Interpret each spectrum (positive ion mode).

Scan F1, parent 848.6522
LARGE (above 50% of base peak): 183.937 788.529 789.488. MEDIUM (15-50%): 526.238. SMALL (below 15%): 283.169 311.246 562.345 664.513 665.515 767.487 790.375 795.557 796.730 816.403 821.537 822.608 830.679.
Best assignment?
Best ion formula, uncertain: C50H91NO7P+. A better scan would help confirm this. Much of the strong signal is not assigned to this ion. RT = 22.8 min

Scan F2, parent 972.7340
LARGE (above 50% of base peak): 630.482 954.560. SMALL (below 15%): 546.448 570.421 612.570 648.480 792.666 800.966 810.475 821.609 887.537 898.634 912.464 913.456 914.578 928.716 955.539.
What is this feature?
Ion formula C54H102NO13+; adduct and structure open. A better scan would help confirm this. Much of the strong signal is not assigned to this ion. RT = 22.9 min

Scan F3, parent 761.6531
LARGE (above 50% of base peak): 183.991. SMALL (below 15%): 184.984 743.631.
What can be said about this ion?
Best ion formula, uncertain: C43H90N2O6P+. A better scan would help confirm this. RT = 22.7 min

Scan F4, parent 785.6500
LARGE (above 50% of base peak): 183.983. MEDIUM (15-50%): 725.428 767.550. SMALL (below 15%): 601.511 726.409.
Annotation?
Best ion formula, uncertain: C45H90N2O6P+. A better scan would help confirm this. Much of the strong signal is not assigned to this ion. RT = 21.9 min

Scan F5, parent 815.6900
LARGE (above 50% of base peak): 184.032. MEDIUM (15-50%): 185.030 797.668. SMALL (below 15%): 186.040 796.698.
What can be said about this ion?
Best ion formula, uncertain: C47H94N2O6P+. What was isolated is the M+2 isotope of that ion. RT = 23.1 min

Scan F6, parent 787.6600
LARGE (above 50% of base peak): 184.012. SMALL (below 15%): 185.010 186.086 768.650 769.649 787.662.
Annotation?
Best ion formula, uncertain: C45H90N2O6P+. What was isolated is the M+2 isotope of that ion. RT = 22.5 min

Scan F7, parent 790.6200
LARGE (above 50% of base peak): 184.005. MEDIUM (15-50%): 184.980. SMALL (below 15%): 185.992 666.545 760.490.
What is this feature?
Best ion formula, uncertain: C47H84NO8+. A better scan would help confirm this. Much of the strong signal is not assigned to this ion. RT = 22.3 min

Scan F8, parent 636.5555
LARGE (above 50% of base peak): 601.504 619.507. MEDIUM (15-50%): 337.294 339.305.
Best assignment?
Likely inorganic or metal-containing ion. RT = 22.3 min

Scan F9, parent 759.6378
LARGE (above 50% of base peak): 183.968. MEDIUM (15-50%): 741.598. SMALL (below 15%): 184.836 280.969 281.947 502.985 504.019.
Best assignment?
Ion formula C43H88N2O6P+; adduct and structure open. A better scan would help confirm this. RT = 22.5 min

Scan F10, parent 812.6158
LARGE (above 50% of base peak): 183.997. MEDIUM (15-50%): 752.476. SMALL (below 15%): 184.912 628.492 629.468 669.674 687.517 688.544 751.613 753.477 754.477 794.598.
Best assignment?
Best ion formula, uncertain: C46H87NO8P+. Much of the strong signal is not assigned to this ion. RT = 21.9 min

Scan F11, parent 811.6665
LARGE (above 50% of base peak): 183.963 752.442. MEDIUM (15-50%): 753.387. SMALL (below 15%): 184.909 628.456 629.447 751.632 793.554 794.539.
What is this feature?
Best ion formula, uncertain: C47H92N2O6P+. A better scan would help confirm this. Much of the strong signal is not assigned to this ion. RT = 22.1 min

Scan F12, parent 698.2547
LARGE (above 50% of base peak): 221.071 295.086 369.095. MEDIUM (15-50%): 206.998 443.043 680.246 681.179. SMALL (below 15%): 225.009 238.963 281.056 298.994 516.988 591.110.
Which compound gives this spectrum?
Likely siloxane background ion. A better scan would help confirm this. RT = 23.0 min

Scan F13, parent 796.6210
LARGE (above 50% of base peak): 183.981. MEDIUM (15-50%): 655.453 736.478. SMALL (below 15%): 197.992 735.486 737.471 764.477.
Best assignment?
Best ion formula, uncertain: C46H87NO7P+. A better scan would help confirm this. RT = 22.0 min

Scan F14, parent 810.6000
LARGE (above 50% of base peak): 146.982 [C2H5NaO4P+] 605.550 627.532 [C39H72NaO4+]. MEDIUM (15-50%): 184.074 751.523 [C41H77NaO8P+ (loss of C3H9N)]. SMALL (below 15%): 467.253 [C23H41NaO6P+] 810.596 [C44H86NNaO8P+ (precursor)].
What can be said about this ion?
Ion formula C44H86NNaO8P+; adduct and structure open. A better scan would help confirm this. RT = 22.0 min

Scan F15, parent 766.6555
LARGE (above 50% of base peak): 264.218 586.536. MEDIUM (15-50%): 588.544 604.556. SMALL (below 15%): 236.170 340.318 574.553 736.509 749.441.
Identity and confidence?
Ion formula C46H88NO7+; adduct and structure open. A better scan would help confirm this. RT = 23.5 min

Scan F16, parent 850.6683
LARGE (above 50% of base peak): 184.017 [C7H7NO3P+]. SMALL (below 15%): 564.336 667.674 790.440 791.528 821.593.
What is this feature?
A weak lead: PC O-42:5, C50H92NO7P, [M+H]+. A better scan would help confirm this. RT = 23.1 min

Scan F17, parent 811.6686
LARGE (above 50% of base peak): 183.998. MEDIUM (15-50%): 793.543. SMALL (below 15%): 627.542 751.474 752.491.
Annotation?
Best ion formula, uncertain: C47H92N2O6P+. A better scan would help confirm this. Much of the strong signal is not assigned to this ion. RT = 22.5 min

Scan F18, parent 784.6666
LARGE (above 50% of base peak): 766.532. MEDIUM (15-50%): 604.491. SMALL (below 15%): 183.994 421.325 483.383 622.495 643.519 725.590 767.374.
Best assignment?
Ion formula C46H90NO8+; adduct and structure open. A better scan would help confirm this. Much of the strong signal is not assigned to this ion. RT = 23.5 min

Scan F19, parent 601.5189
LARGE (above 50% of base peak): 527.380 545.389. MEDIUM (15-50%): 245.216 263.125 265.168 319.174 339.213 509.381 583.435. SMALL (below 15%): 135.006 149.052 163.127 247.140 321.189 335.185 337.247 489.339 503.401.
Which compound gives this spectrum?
Best ion formula, uncertain: C39H69O4+. A better scan would help confirm this. Much of the strong signal is not assigned to this ion. RT = 22.4 min

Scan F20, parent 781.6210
LARGE (above 50% of base peak): 598.555. MEDIUM (15-50%): 146.982 [C2H5NaO4P+] 599.558 722.547 [C40H78NNaO6P+ (loss of C3H9N)]. SMALL (below 15%): 184.074 558.562 576.572 723.551.
Which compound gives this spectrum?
C43H87N2NaO6P+; most likely C43H87N2O6P as [M+Na]+. No structure assigned. RT = 22.1 min

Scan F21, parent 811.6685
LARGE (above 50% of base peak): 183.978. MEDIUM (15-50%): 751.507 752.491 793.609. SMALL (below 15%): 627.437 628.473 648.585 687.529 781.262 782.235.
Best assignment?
Best ion formula, uncertain: C47H92N2O6P+. RT = 22.9 min

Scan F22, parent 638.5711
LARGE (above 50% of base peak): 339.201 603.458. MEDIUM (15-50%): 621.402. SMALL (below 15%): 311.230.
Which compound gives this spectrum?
Best ion formula, uncertain: C39H76NO5+. A better scan would help confirm this. Much of the strong signal is not assigned to this ion. RT = 23.2 min

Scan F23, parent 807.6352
LARGE (above 50% of base peak): 624.569 [C40H75NNaO2+]. MEDIUM (15-50%): 748.562 [C42H80NNaO6P+ (loss of C3H9N)]. SMALL (below 15%): 146.982 [C2H5NaO4P+] 584.577 602.589 625.574 749.569 807.638 [C45H89N2NaO6P+ (precursor)].
Which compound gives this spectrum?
A weak lead: SM 40:2;O2, C45H89N2O6P, [M+Na]+. RT = 22.3 min

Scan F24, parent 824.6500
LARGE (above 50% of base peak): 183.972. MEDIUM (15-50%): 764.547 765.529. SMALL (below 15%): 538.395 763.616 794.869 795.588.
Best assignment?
Best ion formula, uncertain: C48H91NO7P+. A better scan would help confirm this. Much of the strong signal is not assigned to this ion. RT = 23.0 min

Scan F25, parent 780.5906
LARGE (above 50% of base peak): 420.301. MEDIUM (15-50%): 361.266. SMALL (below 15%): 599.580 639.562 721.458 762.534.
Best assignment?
Best ion formula, uncertain: C45H83NO7P+. A better scan would help confirm this. RT = 23.1 min

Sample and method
Organism or sample type: Homo sapiens
Mass spectrometer: LTQ Velos ETD
Sample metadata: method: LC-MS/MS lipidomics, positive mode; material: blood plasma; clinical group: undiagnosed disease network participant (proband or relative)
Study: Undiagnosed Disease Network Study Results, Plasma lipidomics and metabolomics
